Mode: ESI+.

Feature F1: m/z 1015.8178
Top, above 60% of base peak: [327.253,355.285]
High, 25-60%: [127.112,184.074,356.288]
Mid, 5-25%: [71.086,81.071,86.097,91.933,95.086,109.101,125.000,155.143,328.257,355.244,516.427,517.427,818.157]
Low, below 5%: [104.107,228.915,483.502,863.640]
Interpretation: Fragments with one fitting formula: 95.086 C7H11+, 86.097 C5H12N+, 81.071 C6H9+, 71.086 C5H11+. RT = 10.5 min

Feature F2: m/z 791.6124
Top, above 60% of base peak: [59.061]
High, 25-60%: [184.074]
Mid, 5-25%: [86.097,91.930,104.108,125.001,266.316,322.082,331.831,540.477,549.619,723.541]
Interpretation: Fragments with one fitting formula: 104.108 C5H14NO+, 86.097 C5H12N+, 59.061 C2H7N2+. RT = 10.9 min

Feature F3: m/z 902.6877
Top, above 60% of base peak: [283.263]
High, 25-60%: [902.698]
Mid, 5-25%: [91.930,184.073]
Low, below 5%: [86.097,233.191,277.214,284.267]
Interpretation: [M+NH4]+ of C50H92O12; a weak lead is CCCCCCCCCCCCCCCC(=O)OCCOCCOCCOCCOCCOCCOCCOCCOCCOCCOc1ccc(CCCCCCCC)cc1 or something close to it. RT = 10.5 min.
Peaks: 283.263: C18H35O2+ | 902.698: precursor
Possible structures for C50H92O12 [M+NH4]+ (probability): 64% CCCCCCCCCCCCCCCC(=O)OCCOCCOCCOCCOCCOCCOCCOCCOCCOCCOc1ccc(CCCCCCCC)cc1 | 36% none of these

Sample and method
Sample origin: Homo sapiens
Acquired on: Q-Exactive
Study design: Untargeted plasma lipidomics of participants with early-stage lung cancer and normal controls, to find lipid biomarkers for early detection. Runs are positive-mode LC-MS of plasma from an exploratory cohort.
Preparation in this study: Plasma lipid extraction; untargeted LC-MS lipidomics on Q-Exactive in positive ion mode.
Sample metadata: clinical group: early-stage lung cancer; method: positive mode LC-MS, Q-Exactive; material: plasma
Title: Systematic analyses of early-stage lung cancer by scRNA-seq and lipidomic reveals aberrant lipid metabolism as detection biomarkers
